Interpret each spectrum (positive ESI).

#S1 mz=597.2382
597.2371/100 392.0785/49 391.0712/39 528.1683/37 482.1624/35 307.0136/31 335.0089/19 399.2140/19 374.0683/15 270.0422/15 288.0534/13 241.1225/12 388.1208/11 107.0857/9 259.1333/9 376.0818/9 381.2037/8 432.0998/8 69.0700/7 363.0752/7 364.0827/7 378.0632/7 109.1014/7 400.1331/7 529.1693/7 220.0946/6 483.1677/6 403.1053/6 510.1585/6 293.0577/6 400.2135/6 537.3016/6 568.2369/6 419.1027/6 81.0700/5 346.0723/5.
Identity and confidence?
Low-mass fragments fit 109.1014 C8H13+, 107.0857 C8H11+, 81.0700 C6H9+, 69.0700 C5H9+. RT = 6.1 min

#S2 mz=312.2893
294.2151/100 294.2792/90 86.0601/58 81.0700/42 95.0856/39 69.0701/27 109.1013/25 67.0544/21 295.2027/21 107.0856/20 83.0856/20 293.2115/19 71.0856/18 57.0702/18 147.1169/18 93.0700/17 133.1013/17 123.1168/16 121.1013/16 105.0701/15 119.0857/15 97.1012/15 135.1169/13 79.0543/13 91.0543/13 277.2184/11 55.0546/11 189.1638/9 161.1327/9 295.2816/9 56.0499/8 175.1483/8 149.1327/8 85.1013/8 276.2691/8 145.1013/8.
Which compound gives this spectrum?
Ion formula C19H38NO2+; adduct and structure open. RT = 6.2 min.
Peak assignments: 294.2792 C19H36NO+ loss of H2O; 276.2691 C19H34N+ loss of 2 H2O; 161.1327 C12H17+ loss of C7H21NO2; 149.1327 C11H17+ loss of C8H21NO2; 147.1169 C11H15+ loss of C8H23NO2; 145.1013 C11H13+ loss of C8H25NO2; 135.1169 C10H15+ loss of C9H23NO2; 133.1013 C10H13+ loss of C9H25NO2; 123.1168 C9H15+ loss of C10H23NO2; 121.1013 C9H13+ loss of C10H25NO2; 119.0857 C9H11+ loss of C10H27NO2; 109.1013 C8H13+; 107.0856 C8H11+; 105.0701 C8H9+; 97.1012 C7H13+; 95.0856 C7H11+; 93.0700 C7H9+; 91.0543 C7H7+; 86.0601 C4H8NO+; 85.1013 C6H13+; 83.0856 C6H11+; 81.0700 C6H9+; 79.0543 C6H7+; 71.0856 C5H11+; 69.0701 C5H9+; 67.0544 C5H7+; 57.0702 C4H9+; 56.0499 C3H6N+; 55.0546 C4H7+

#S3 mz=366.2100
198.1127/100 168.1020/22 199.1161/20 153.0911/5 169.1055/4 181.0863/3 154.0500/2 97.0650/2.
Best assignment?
Candidate ion formulas, none certain: C20H32NO3S+, score 0.35. RT = 6.4 min

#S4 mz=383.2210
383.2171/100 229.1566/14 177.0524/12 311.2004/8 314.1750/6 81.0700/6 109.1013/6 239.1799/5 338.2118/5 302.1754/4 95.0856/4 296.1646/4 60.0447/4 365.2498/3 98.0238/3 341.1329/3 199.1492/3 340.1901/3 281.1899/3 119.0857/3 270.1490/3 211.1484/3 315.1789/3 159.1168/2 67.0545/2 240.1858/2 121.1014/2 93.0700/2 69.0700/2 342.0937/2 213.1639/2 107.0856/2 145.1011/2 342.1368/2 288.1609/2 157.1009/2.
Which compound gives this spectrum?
Low-mass fragments fit 159.1168 C12H15+, 157.1009 C12H13+, 145.1011 C11H13+, 121.1014 C9H13+, 119.0857 C9H11+, 109.1013 C8H13+, 107.0856 C8H11+, 98.0238 C4H4NO2+, 95.0856 C7H11+, 93.0700 C7H9+, 81.0700 C6H9+, 69.0700 C5H9+, 67.0545 C5H7+, 60.0447 C2H6NO+. RT = 6.7 min

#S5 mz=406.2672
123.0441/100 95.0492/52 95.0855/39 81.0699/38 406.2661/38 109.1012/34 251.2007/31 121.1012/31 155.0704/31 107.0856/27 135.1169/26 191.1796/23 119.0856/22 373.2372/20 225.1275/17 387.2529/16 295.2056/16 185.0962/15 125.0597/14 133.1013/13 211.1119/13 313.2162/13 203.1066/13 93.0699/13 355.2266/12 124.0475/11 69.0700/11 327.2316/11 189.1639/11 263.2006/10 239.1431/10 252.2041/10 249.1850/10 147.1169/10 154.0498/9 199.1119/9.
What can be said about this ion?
Ion formula C24H37O5+; adduct and structure open. The selected precursor is its M+1 isotope peak. RT = 6.7 min

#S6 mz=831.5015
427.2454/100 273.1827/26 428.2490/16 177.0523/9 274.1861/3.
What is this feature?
Best ion formula, uncertain: C48H72NaO10+. RT = 6.9 min.
Peak assignments: 427.2454 C24H36NaO5+; 273.1827 C16H26NaO2+; 177.0523 C8H10NaO3+

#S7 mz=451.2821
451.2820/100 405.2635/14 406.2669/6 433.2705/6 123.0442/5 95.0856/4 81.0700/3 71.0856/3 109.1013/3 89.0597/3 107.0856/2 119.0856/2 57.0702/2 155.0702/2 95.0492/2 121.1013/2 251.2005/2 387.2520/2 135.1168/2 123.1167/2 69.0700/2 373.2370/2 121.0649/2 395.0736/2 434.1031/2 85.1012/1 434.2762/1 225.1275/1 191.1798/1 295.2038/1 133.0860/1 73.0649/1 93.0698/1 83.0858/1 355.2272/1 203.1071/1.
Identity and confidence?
Neutral losses: H2O to 433.2705. Low-mass fragments fit 155.0702 C8H11O3+, 135.1168 C10H15+, 133.0860 C6H13O3+, 123.1167 C9H15+, 123.0442 C7H7O2+, 121.1013 C9H13+, 121.0649 C8H9O+, 119.0856 C9H11+, 109.1013 C8H13+, 107.0856 C8H11+, 95.0856 C7H11+, 95.0492 C6H7O+, 93.0698 C7H9+, 89.0597 C4H9O2+, 85.1012 C6H13+, 83.0858 C6H11+, 81.0700 C6H9+, 73.0649 C4H9O+, 71.0856 C5H11+, 69.0700 C5H9+, 57.0702 C4H9+. RT = 6.9 min

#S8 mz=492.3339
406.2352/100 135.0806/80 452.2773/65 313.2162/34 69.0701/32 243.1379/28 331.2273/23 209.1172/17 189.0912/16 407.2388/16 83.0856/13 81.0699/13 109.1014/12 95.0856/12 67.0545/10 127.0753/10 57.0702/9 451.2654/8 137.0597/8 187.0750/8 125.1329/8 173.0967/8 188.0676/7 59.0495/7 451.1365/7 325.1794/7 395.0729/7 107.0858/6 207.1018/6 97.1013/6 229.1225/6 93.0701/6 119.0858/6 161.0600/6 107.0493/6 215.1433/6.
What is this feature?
C28H46NO6+; most likely C28H42O6 as [M+NH4]+. No structure assigned. A better scan would help confirm this. RT = 7.2 min.
Peak assignments: 406.2352 C23H34O6+•; 331.2273 C21H31O3+ loss of C7H15NO3; 313.2162 C21H29O2+ loss of C7H17NO4; 243.1379 C16H19O2+; 229.1225 C15H17O2+; 215.1433 C15H19O+; 209.1172 C12H17O3+; 207.1018 C12H15O3+; 189.0912 C12H13O2+; 187.0750 C12H11O2+; 173.0967 C12H13O+; 161.0600 C10H9O2+; 137.0597 C8H9O2+; 135.0806 C9H11O+; 127.0753 C7H11O2+; 125.1329 C9H17+; 119.0858 C9H11+; 109.1014 C8H13+; 107.0858 C8H11+; 107.0493 C7H7O+; 97.1013 C7H13+; 95.0856 C7H11+; 93.0701 C7H9+; 83.0856 C6H11+; 81.0699 C6H9+; 69.0701 C5H9+; 67.0545 C5H7+; 59.0495 C3H7O+; 57.0702 C4H9+

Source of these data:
Organism or sample type: Alternaria
Mass spectrometer: Q Exactive
Preparation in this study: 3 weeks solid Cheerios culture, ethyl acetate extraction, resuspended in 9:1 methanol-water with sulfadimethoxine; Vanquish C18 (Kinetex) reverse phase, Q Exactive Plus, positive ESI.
Time: 3 weeks
Method: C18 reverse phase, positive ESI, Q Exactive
Extract: ethyl acetate
Material: fungal culture extract
Data set: Chemical and Genetic Fungal Diversity
